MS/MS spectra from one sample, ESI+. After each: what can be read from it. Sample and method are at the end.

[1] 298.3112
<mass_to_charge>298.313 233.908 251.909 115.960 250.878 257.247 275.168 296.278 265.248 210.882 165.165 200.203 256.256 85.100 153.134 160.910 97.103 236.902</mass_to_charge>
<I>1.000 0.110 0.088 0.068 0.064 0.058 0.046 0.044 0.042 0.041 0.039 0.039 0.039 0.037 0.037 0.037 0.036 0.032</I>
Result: Ion formula probably C19H40NO+. RT = 8.7 min

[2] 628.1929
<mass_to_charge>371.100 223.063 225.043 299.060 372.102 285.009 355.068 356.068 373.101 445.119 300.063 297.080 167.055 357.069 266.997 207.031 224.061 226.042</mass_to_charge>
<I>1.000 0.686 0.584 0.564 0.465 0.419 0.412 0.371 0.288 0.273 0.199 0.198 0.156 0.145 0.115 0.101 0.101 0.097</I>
<ion>"C16H19O10+" "C14H9NO2+•" "C13H7NO3+•" "C9H15O11+" "" "C7H9O12+" "C15H15O10+" "C7H18NO15+" "" "C15H25O15+" "" "C20H11NO2+•" "C5H11O6+" "" "C7H7O11+" "" "" ""</ion>
Result: Ion formula probably C27H34NO16+. A better scan would help confirm this. RT = 8.9 min

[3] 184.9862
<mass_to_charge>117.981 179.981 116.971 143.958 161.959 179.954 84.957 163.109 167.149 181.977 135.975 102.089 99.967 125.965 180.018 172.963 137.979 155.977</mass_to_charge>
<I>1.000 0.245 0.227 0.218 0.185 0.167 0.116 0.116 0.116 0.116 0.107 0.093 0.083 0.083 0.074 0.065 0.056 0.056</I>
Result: Reads as inorganic or metal-containing ion. A better scan would help confirm this. RT = 8.9 min

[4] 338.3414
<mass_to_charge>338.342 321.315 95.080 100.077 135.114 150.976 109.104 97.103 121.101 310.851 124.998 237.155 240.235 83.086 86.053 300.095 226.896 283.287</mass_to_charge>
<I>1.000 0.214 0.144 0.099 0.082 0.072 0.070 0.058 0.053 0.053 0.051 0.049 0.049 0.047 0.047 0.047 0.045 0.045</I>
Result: Likely formula C22H43NO ([M+H]+, ion C22H44NO+). RT = 9.1 min

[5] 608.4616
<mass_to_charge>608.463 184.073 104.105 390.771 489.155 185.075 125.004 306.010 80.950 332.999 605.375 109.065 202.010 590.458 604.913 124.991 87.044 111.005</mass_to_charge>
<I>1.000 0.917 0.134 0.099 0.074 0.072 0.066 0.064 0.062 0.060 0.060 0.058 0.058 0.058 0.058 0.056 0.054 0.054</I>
<ion>"precursor" "C5H15NO4P+" "" "" "" "" "" "" "" "" "" "C7H9O+" "" "C32H65NO6P+ (H2O lost)" "" "" "C4H7O2+" ""</ion>
Result: Likely formula C32H66NO7P ([M+H]+, ion C32H67NO7P+). Class: Glycerophospholipids. RT = 9.1 min

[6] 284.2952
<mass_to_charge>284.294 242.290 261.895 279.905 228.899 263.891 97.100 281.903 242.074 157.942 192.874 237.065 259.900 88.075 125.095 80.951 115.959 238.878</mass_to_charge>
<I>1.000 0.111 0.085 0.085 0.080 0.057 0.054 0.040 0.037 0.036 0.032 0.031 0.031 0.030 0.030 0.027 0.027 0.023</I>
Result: Ion formula probably C18H38NO+. RT = 9.1 min

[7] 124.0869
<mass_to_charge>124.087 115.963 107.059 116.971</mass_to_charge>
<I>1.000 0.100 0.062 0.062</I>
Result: Likely formula C6H9N3 ([M+H]+, ion C6H10N3+). RT = 9.3 min

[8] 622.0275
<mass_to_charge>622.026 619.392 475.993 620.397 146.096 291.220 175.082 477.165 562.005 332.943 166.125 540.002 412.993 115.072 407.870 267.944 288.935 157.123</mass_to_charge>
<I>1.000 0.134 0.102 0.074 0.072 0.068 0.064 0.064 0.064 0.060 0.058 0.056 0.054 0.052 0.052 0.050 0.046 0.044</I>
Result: Precursor loses C2H4O2 to 562.005. Low-mass fragments fit 157.123 C9H17O2+. RT = 9.3 min

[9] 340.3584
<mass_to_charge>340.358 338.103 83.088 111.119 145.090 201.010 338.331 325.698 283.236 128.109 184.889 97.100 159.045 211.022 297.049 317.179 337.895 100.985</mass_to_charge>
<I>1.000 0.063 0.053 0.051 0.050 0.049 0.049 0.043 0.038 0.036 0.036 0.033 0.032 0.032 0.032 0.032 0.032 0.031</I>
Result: Ion formula probably C22H46NO+. A better scan would help confirm this. RT = 9.6 min

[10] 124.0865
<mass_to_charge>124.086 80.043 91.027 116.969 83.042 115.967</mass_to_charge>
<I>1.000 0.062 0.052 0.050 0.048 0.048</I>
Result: Ion formula probably C6H10N3+. RT = 9.8 min

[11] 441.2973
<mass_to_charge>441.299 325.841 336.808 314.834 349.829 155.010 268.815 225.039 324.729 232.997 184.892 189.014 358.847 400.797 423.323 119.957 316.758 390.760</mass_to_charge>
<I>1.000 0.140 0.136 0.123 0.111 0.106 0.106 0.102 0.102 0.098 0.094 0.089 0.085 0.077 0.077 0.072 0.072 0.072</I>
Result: Ion formula probably C26H42NaO4+. Another ion of the same compound would help confirm this. RT = 9.9 min

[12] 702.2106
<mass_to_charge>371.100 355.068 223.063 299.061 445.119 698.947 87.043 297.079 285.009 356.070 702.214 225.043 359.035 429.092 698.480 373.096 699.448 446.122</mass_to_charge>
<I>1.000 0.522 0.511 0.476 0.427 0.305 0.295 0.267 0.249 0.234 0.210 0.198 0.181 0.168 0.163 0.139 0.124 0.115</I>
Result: Reads as siloxane background ion. RT = 10.0 min

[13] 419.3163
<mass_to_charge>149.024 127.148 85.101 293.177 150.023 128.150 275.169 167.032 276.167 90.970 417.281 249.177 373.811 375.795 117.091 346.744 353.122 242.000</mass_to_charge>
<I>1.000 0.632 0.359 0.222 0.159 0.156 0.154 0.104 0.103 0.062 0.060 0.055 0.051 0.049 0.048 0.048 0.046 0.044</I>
<ion>"C8H5O3+" "C9H19+" "C6H13+" "C17H25O4+" "" "" "" "" "" "" "" "" "" "" "C6H13O2+" "" "" ""</ion>
Result: Likely formula C26H42O4 ([M+H]+, ion C26H43O4+). Class: Benzene and substituted derivatives. A better scan would help confirm this. RT = 10.2 min.
Candidates for C26H42O4 [M+H]+, with the chance of each: 9% Diisononyl phthalate, CC(C)CCCCCCOC(=O)c1ccccc1C(=O)OCCCCCCC(C)C; 8% bis(4,6-dimethylheptan-2-yl) benzene-1,2-dicarboxylate, CC(C)CC(C)CC(C)OC(=O)c1ccccc1C(=O)OC(C)CC(C)CC(C)C; 3% Di(2,6-dimethyl-4-heptyl) phthalate, CC(C)CC(CC(C)C)OC(=O)c1ccccc1C(=O)OC(CC(C)C)CC(C)C; 80% none of these

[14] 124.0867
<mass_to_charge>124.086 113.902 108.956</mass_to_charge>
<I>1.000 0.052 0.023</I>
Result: Ion formula probably C6H10N3+. A better scan would help confirm this. RT = 10.4 min

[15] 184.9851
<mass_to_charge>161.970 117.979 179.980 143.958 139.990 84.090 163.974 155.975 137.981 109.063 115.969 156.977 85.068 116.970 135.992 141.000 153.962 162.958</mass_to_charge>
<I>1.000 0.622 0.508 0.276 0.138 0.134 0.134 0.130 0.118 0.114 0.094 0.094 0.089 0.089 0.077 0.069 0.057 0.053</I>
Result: Reads as inorganic or metal-containing ion. RT = 10.4 min

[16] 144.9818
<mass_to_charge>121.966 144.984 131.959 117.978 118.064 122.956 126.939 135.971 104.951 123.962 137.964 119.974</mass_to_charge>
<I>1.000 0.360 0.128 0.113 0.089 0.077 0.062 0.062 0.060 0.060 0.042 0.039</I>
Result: Reads as inorganic or metal-containing ion. RT = 10.4 min

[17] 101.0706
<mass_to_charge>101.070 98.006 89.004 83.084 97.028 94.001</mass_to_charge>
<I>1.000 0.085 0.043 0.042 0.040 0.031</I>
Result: Ion formula probably C4H9N2O+. RT = 10.9 min

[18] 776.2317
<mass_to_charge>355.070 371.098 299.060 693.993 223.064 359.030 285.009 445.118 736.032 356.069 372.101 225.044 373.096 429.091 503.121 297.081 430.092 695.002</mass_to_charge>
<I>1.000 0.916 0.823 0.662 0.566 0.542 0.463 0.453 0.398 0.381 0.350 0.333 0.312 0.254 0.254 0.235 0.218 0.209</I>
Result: Reads as siloxane background ion. RT = 10.9 min

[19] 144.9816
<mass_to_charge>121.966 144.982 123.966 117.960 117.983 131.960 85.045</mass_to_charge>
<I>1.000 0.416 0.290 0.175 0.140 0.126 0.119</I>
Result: Reads as inorganic or metal-containing ion. RT = 10.9 min

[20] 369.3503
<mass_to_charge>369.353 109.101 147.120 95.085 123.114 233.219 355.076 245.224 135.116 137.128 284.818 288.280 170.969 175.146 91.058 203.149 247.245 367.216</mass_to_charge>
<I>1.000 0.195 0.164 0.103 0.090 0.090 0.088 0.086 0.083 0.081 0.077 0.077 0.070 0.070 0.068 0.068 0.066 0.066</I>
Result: Ion formula probably C27H45+. RT = 11.4 min

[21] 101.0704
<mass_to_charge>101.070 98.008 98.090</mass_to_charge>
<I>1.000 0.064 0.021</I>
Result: Ion formula probably C4H9N2O+. A better scan would help confirm this. RT = 11.5 min

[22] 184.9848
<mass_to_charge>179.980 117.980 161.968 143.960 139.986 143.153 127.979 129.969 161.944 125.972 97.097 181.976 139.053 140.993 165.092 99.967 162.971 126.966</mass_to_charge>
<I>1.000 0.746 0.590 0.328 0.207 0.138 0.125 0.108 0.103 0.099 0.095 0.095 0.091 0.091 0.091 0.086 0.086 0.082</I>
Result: Reads as inorganic or metal-containing ion. RT = 11.5 min

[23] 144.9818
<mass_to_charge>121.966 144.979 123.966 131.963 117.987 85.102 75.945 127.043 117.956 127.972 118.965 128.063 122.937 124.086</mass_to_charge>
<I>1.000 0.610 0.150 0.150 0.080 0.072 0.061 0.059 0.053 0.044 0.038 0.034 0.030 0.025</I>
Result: Reads as inorganic or metal-containing ion. RT = 11.5 min

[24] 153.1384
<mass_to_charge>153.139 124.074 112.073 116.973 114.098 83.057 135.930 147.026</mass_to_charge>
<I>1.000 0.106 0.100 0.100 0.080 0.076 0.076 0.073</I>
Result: Ion formula probably C9H17N2+. A better scan would help confirm this. RT = 11.9 min

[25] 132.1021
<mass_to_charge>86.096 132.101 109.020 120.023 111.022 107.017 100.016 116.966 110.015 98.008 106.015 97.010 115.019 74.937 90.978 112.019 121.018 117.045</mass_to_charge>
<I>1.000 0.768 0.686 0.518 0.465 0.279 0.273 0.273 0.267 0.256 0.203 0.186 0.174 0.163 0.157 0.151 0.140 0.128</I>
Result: [M+H]+ of C6H13NO2; a weak lead is Leucine, CC(C)CC(N)C(=O)O or something close to it. Much of the strong signal is not assigned to this ion. RT = 12.0 min

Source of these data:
Source: Mus musculus
Instrument: maXis
Sample: material: fluid; treatment: saline, no Streptococcus
Study: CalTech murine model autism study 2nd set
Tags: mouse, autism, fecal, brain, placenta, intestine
